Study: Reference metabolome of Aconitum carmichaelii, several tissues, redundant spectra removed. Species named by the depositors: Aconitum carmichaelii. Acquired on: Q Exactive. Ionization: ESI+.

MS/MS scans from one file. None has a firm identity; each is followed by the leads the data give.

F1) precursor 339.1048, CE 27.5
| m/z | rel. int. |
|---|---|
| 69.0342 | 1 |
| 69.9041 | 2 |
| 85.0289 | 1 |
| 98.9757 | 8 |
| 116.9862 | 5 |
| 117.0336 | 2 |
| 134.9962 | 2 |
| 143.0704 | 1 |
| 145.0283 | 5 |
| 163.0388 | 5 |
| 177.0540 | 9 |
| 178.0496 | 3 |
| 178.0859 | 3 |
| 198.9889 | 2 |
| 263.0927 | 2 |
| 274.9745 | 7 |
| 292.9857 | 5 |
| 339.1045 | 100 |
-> Ion formula probably C14H20NaO8+.

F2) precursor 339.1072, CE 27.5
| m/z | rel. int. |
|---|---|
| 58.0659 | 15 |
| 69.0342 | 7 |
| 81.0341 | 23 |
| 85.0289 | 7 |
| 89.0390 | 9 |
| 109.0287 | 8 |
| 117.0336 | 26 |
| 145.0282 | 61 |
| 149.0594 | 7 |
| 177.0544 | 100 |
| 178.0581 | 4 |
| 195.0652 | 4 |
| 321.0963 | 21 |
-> [M+H-H2O]+ of C16H20O9; a weak lead is HY-N2723, COc1cc(C=CC(=O)OCC2OC(O)C(O)C(O)C2O)ccc1O or something close to it. Likely class: Cinnamic acids and derivatives. (p = 0.51).
Candidates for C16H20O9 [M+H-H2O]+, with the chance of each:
- HY-N2723, COc1cc(C=CC(=O)OCC2OC(O)C(O)C(O)C2O)ccc1O 0.19
- Feruloyl Hexoside, COc1cc(C=CC(=O)OC2OC(CO)C(O)C(O)C2O)ccc1O 0.14
- none of these 0.67
Peak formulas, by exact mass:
- 69.0342 C4H5O+
- 81.0341 C5H5O+
- 85.0289 C4H5O2+
- 89.0390 C7H5+
- 109.0287 C6H5O2+
- 117.0336 C8H5O+
- 145.0282 C9H5O2+
- 149.0594 C9H9O2+
- 177.0544 C10H9O3+
- 321.0963 C16H17O7+ loss of H2O

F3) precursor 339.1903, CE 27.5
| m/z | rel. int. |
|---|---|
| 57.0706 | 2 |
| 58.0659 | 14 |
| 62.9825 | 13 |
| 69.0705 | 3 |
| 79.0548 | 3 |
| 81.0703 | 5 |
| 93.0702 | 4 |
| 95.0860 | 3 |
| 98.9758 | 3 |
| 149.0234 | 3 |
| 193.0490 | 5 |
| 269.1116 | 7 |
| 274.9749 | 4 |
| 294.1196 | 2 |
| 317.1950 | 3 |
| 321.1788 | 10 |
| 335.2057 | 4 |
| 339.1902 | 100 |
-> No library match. No formula scored well. Small ions: 95.0860 C7H11+, 93.0702 C7H9+, 81.0703 C6H9+, 79.0548 C6H7+, 69.0705 C5H9+, 58.0659 C3H8N+, 57.0706 C4H9+.

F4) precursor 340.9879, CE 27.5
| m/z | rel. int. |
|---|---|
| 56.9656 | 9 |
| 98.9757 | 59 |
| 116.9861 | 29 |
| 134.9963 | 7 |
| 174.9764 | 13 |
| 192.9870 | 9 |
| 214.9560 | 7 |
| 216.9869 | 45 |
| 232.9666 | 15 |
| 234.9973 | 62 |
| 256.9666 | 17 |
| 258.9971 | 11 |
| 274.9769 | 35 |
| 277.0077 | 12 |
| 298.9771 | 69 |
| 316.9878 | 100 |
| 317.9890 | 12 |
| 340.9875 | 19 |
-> Likely inorganic or metal-containing ion. (p = 0.80)

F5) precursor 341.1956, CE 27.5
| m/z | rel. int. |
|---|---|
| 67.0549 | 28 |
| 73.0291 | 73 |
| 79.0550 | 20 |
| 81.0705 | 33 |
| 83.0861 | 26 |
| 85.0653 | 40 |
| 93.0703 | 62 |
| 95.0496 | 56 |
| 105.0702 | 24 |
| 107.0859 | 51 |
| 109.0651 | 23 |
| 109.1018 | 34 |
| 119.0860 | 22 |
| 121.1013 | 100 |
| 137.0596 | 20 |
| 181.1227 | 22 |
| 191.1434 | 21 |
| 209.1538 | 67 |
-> Ion C18H29O6+, likely [M+H]+ of C18H28O6; structure open. (p = 0.75).
Peak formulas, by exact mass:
- 67.0549 C5H7+
- 73.0291 C3H5O2+
- 79.0550 C6H7+
- 81.0705 C6H9+
- 83.0861 C6H11+
- 85.0653 C5H9O+
- 93.0703 C7H9+
- 95.0496 C6H7O+
- 105.0702 C8H9+
- 107.0859 C8H11+
- 109.0651 C7H9O+
- 109.1018 C8H13+
- 119.0860 C9H11+
- 121.1013 C9H13+
- 137.0596 C8H9O2+
- 181.1227 C11H17O2+
- 191.1434 C13H19O+
- 209.1538 C13H21O2+

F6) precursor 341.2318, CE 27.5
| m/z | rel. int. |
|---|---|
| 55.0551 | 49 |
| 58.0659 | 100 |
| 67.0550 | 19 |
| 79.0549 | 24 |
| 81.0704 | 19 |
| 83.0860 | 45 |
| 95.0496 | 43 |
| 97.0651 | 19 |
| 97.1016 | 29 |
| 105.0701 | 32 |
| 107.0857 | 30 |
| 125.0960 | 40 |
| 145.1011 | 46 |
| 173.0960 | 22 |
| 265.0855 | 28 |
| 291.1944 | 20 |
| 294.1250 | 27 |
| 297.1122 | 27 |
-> Ion formula probably C19H33O5+. (p = 0.84).
Peak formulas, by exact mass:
- 55.0551 C4H7+
- 67.0550 C5H7+
- 79.0549 C6H7+
- 81.0704 C6H9+
- 83.0860 C6H11+
- 95.0496 C6H7O+
- 97.0651 C6H9O+
- 97.1016 C7H13+
- 105.0701 C8H9+
- 107.0857 C8H11+
- 125.0960 C8H13O+
- 145.1011 C11H13+
- 173.0960 C12H13O+

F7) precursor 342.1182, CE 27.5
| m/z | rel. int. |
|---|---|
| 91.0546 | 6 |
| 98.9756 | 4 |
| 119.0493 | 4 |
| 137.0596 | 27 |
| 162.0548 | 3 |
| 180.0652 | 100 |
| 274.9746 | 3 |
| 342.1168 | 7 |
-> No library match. Candidate ion formulas, none certain: C15H20NO8+ 0.73. The first would be C15H16O8 as [M+NH4]+. Assuming C15H20NO8+: main product ions: 180.0652 C9H10NO3+, 137.0596 C8H9O2+, 91.0546 C7H7+. Neutral losses: C6H10O5 to 180.0652.

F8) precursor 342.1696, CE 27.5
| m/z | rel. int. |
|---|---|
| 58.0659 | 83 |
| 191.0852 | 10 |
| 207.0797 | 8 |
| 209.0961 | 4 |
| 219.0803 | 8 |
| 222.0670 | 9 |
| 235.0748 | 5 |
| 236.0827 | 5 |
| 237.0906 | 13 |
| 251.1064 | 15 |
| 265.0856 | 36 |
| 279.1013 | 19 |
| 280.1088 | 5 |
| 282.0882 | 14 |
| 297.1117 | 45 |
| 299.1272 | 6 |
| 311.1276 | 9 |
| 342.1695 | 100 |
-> Composition C20H24NO4+; not identified further. Likely class: Aporphines. (p = 1.00).
Candidates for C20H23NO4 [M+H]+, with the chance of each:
- Magnoflorine, COc1cc2c3c(c1[O-])-c1c(ccc(OC)c1O)CC3[N+](C)(C)CC2 0.30
- none of these 0.70
Peak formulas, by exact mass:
- 58.0659 C3H8N+
- 191.0852 C15H11+
- 207.0797 C15H11O+
- 209.0961 C15H13O+
- 222.0670 C15H10O2+•
- 237.0906 C16H13O2+
- 251.1064 C17H15O2+ loss of C3H9NO2
- 265.0856 C17H13O3+ loss of C3H11NO
- 279.1013 C18H15O3+ loss of C2H9NO
- 282.0882 C17H14O4+•
- 297.1117 C18H17O4+ loss of C2H7N
- 299.1272 C18H19O4+ loss of C2H5N
- 311.1276 C19H19O4+ loss of CH5N
- 342.1695 precursor

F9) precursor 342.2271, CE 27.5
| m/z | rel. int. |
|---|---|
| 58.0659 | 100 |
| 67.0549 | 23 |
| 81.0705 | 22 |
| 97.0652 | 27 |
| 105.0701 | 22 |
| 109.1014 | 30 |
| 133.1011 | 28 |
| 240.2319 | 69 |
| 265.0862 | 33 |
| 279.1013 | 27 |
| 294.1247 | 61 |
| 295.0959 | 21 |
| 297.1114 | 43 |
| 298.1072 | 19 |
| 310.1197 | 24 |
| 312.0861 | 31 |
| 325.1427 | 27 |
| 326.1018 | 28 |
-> Ion formula probably C18H32NO5+. (p = 0.84).
Peak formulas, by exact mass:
- 67.0549 C5H7+
- 81.0705 C6H9+
- 97.0652 C6H9O+
- 105.0701 C8H9+
- 109.1014 C8H13+
- 133.1011 C10H13+
- 240.2319 C15H30NO+

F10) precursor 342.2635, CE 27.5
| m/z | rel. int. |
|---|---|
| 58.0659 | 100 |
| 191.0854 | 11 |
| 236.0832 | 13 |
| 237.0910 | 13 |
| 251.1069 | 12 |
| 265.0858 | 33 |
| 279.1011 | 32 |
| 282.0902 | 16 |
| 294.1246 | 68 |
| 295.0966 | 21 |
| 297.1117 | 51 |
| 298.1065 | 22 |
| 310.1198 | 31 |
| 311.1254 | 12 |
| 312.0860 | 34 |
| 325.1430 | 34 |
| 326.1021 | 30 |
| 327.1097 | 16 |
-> Ion formula probably C19H36NO4+. Much of the strong signal is not assigned to this ion.

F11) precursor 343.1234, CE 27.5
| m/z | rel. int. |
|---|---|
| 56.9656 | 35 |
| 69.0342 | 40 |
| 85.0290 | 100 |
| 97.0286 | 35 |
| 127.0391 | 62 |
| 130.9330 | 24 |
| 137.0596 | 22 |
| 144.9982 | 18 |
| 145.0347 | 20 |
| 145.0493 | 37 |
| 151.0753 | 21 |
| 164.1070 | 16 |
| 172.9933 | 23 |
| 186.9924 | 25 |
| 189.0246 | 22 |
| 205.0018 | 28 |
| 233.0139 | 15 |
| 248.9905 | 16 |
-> Ion C12H23O11+, likely [M+H]+ of C12H22O11; structure open. (p = 0.73).
Peak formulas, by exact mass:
- 69.0342 C4H5O+
- 85.0290 C4H5O2+
- 97.0286 C5H5O2+
- 127.0391 C6H7O3+
- 137.0596 C8H9O2+
- 144.9982 CH5O8+
- 145.0493 C6H9O4+
- 151.0753 C9H11O2+
- 172.9933 C2H5O9+
- 189.0246 C3H9O9+
- 233.0139 C4H9O11+

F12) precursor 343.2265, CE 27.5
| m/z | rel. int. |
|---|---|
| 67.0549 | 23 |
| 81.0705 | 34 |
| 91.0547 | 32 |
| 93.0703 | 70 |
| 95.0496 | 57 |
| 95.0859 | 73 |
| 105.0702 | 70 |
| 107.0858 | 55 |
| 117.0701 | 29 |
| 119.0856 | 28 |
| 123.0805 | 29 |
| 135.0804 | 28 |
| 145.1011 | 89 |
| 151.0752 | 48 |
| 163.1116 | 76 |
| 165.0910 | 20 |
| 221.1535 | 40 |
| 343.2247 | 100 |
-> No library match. No formula scored well. Small ions: 145.1011 C11H13+, 135.0804 C9H11O+, 123.0805 C8H11O+, 119.0856 C9H11+, 117.0701 C9H9+, 107.0858 C8H11+, 105.0702 C8H9+, 95.0859 C7H11+, 95.0496 C6H7O+, 93.0703 C7H9+, 91.0547 C7H7+, 81.0705 C6H9+, 67.0549 C5H7+.

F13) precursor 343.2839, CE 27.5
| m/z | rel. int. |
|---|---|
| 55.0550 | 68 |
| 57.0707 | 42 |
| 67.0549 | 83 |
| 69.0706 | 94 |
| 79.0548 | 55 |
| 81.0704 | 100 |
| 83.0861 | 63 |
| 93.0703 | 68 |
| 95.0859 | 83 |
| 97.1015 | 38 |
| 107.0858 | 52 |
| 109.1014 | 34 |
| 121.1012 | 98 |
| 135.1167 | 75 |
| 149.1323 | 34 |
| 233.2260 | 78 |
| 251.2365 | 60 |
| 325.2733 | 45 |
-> [M+H]+ of C20H38O4; a weak lead is Eicosanedioic acid, O=C(O)CCCCCCCCCCCCCCCCCCC(=O)O or something close to it. (p = 0.51).
Candidates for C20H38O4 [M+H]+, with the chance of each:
- Eicosanedioic acid, O=C(O)CCCCCCCCCCCCCCCCCCC(=O)O 0.42
- none of these 0.58
Peak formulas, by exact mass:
- 55.0550 C4H7+
- 57.0707 C4H9+
- 67.0549 C5H7+
- 69.0706 C5H9+
- 79.0548 C6H7+
- 81.0704 C6H9+
- 83.0861 C6H11+
- 93.0703 C7H9+
- 95.0859 C7H11+
- 97.1015 C7H13+
- 107.0858 C8H11+
- 109.1014 C8H13+
- 121.1012 C9H13+
- 135.1167 C10H15+
- 149.1323 C11H17+
- 233.2260 C17H29+
- 251.2365 C17H31O+ loss of C3H8O3
- 325.2733 C20H37O3+ loss of H2O

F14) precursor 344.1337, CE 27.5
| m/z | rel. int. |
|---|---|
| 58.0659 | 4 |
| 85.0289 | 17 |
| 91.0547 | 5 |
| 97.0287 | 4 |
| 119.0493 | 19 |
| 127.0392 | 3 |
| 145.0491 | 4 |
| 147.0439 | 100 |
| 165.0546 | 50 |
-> [M+NH4]+ of C15H18O8; a weak lead is Coumaroyl Hexoside, O=C(C=Cc1ccc(O)cc1)OC1OC(CO)C(O)C(O)C1O or something close to it. Likely class: Cinnamic acids and derivatives. (p = 0.55).
Candidates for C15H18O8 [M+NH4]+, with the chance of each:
- Coumaroyl Hexoside, O=C(C=Cc1ccc(O)cc1)OC1OC(CO)C(O)C(O)C1O 0.55
- O=C(C=Cc1ccccc1O)OC1OC(CO)C(O)C(O)C1O 0.05
- O=C(C=Cc1ccc(O)cc1)OCC1OC(O)C(O)C(O)C1O 0.04
- O=C(O)C=Cc1ccc(OC2OC(CO)C(O)C(O)C2O)cc1 0.04
- none of these 0.32
Peak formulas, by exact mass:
- 85.0289 C4H5O2+
- 91.0547 C7H7+
- 119.0493 C8H7O+
- 147.0439 C9H7O2+
- 165.0546 C9H9O3+

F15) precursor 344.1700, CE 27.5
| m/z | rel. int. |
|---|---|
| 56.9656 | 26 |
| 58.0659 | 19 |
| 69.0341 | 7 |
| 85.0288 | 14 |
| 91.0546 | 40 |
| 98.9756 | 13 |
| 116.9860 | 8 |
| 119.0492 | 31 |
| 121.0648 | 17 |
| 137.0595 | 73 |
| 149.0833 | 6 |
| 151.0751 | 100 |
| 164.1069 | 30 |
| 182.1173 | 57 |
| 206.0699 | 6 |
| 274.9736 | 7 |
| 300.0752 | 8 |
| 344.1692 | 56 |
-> Ion formula probably C16H26NO7+. (p = 0.83).
Peak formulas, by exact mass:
- 58.0659 C3H8N+
- 69.0341 C4H5O+
- 85.0288 C4H5O2+
- 91.0546 C7H7+
- 119.0492 C8H7O+
- 121.0648 C8H9O+
- 137.0595 C8H9O2+
- 151.0751 C9H11O2+
- 164.1069 C10H14NO+
- 182.1173 C10H16NO2+
- 344.1692 precursor

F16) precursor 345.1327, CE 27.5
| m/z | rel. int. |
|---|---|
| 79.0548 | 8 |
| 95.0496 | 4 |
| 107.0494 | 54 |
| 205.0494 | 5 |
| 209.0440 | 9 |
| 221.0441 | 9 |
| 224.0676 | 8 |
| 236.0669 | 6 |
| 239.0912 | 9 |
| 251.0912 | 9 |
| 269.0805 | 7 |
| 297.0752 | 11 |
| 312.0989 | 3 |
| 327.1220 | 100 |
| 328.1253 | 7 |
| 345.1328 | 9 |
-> [M+H]+ of C19H20O6; a weak lead is COc1cc2c(c(OC)c1OC)C(=O)C(Cc1ccccc1O)CO2 or something close to it. Likely class: Homoisoflavonoids. (p = 0.52).
Candidates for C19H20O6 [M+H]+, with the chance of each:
- COc1cc2c(c(OC)c1OC)C(=O)C(Cc1ccccc1O)CO2 0.33
- none of these 0.67
Peak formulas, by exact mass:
- 79.0548 C6H7+
- 107.0494 C7H7O+
- 205.0494 C11H9O4+
- 209.0440 C10H9O5+
- 221.0441 C11H9O5+
- 239.0912 C12H15O5+
- 251.0912 C13H15O5+ loss of C6H6O
- 269.0805 C16H13O4+ loss of C3H8O2
- 297.0752 C17H13O5+ loss of C2H8O
- 327.1220 C19H19O5+ loss of H2O
- 345.1328 precursor

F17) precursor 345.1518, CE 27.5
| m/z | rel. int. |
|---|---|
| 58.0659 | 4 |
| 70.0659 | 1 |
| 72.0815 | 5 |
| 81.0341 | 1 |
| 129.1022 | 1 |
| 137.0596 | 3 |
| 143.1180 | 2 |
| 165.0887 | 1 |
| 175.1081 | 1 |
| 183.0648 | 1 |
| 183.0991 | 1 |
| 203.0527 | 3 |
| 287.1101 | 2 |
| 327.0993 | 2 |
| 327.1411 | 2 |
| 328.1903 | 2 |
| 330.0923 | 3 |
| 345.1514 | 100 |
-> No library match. No formula scored well. Neutral losses: H2O to 327.1411, C6H10O5 to 183.0991, C6H12O6 to 165.0887. Small ions: 143.1180 C7H15N2O+, 129.1022 C6H13N2O+, 81.0341 C5H5O+, 72.0815 C4H10N+, 70.0659 C4H8N+.

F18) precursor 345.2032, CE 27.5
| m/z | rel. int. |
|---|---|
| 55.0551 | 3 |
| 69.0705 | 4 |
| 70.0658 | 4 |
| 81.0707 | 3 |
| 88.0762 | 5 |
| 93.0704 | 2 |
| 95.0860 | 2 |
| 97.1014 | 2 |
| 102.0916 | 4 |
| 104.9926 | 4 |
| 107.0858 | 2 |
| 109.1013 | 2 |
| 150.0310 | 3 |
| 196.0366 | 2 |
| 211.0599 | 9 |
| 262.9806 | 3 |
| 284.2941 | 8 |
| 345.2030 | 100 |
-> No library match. No formula scored well. Small ions: 109.1013 C8H13+, 107.0858 C8H11+, 102.0916 C5H12NO+, 97.1014 C7H13+, 95.0860 C7H11+, 93.0704 C7H9+, 88.0762 C4H10NO+, 81.0707 C6H9+, 70.0658 C4H8N+, 69.0705 C5H9+.

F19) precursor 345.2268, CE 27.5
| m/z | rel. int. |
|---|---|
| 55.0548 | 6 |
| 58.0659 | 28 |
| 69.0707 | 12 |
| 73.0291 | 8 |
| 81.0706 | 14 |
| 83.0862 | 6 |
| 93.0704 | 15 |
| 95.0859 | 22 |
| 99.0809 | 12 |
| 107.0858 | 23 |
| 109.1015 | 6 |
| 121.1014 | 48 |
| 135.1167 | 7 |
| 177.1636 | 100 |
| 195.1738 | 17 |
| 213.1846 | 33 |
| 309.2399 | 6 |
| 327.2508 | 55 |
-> Ion C18H33O6+, likely [M+H]+ of C18H32O6; structure open. (p = 0.82).
Peak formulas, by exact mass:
- 55.0548 C4H7+
- 69.0707 C5H9+
- 73.0291 C3H5O2+
- 81.0706 C6H9+
- 83.0862 C6H11+
- 93.0704 C7H9+
- 95.0859 C7H11+
- 99.0809 C6H11O+
- 107.0858 C8H11+
- 109.1015 C8H13+
- 121.1014 C9H13+
- 135.1167 C10H15+
- 177.1636 C13H21+
- 195.1738 C13H23O+
- 213.1846 C13H25O2+

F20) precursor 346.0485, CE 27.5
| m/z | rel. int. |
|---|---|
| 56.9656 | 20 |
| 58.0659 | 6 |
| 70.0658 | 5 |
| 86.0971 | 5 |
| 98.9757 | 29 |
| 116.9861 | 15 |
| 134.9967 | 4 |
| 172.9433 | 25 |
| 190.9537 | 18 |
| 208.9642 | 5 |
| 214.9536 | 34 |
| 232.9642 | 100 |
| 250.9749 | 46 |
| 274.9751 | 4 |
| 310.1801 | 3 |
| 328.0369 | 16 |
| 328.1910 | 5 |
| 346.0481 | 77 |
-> Likely inorganic or metal-containing ion. (p = 0.80)

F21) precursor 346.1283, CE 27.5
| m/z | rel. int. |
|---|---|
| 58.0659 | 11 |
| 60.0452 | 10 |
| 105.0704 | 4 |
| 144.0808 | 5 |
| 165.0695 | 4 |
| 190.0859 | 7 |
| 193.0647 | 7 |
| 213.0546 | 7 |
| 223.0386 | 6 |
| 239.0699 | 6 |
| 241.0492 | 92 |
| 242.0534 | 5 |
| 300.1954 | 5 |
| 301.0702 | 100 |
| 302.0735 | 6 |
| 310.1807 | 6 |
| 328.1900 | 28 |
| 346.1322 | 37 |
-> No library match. Candidate ion formulas, none certain: C18H20NO6+ 0.76. The first would be C18H19NO6 as [M+H]+. Assuming C18H20NO6+: assigned ions: 301.0702 C16H13O6+, 241.0492 C14H9O4+, 239.0699 C15H11O3+, 213.0546 C13H9O3+, 193.0647 C14H9O+, 190.0859 C11H12NO2+, 165.0695 C13H9+, 144.0808 C10H10N+, 60.0452 C2H6NO+, 58.0659 C3H8N+. Neutral losses: C2H7N to 301.0702.

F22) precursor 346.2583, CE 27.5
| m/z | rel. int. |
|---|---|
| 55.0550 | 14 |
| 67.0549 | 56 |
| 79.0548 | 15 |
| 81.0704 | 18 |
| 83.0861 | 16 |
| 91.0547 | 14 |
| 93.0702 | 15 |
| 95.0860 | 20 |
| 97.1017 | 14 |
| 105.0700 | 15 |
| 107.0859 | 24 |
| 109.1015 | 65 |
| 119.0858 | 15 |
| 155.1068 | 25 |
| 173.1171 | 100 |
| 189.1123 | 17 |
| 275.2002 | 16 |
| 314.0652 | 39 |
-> Ion C18H36NO5+, likely [M+NH4]+ of C18H32O5; structure open. Likely class: Fatty Acyls. (p = 0.85).
Peak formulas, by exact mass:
- 55.0550 C4H7+
- 67.0549 C5H7+
- 79.0548 C6H7+
- 81.0704 C6H9+
- 83.0861 C6H11+
- 91.0547 C7H7+
- 93.0702 C7H9+
- 95.0860 C7H11+
- 97.1017 C7H13+
- 105.0700 C8H9+
- 107.0859 C8H11+
- 109.1015 C8H13+
- 119.0858 C9H11+
- 155.1068 C9H15O2+
- 173.1171 C9H17O3+
- 189.1123 C9H17O4+
- 275.2002 C18H27O2+ loss of H9NO3

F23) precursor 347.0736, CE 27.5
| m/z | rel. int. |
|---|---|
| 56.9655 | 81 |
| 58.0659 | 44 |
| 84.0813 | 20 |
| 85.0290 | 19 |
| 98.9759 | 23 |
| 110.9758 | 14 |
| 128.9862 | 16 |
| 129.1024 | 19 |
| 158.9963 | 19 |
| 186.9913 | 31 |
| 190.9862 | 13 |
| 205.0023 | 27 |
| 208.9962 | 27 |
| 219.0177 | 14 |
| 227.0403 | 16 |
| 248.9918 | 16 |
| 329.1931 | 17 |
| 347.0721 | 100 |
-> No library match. No formula scored well. Small ions: 129.1024 C6H13N2O+, 85.0290 C4H5O2+, 84.0813 C5H10N+, 58.0659 C3H8N+.

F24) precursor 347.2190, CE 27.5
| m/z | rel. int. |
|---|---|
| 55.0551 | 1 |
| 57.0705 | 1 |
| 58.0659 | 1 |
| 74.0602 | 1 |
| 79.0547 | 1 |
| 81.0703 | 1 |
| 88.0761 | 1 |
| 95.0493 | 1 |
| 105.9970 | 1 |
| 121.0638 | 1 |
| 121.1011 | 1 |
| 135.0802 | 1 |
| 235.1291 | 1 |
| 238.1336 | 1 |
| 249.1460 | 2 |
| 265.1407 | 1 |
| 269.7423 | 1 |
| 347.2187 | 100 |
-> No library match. No formula scored well. Small ions: 121.1011 C9H13+, 95.0493 C6H7O+, 88.0761 C4H10NO+, 81.0703 C6H9+, 79.0547 C6H7+, 74.0602 C3H8NO+, 58.0659 C3H8N+, 57.0705 C4H9+.

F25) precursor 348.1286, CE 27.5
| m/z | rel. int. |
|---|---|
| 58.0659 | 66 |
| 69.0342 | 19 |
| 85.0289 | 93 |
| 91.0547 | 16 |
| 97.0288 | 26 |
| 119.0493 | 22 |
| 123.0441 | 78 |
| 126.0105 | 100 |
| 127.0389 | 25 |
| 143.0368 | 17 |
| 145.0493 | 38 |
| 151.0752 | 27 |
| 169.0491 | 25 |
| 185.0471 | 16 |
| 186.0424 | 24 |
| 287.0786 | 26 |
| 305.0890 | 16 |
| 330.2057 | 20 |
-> Ion formula probably C14H22NO9+. (p = 0.76).
Peak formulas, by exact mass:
- 69.0342 C4H5O+
- 85.0289 C4H5O2+
- 91.0547 C7H7+
- 97.0288 C5H5O2+
- 119.0493 C8H7O+
- 123.0441 C7H7O2+
- 127.0389 C6H7O3+
- 145.0493 C6H9O4+
- 151.0752 C9H11O2+
- 169.0491 C8H9O4+
- 185.0471 C11H7NO2+•
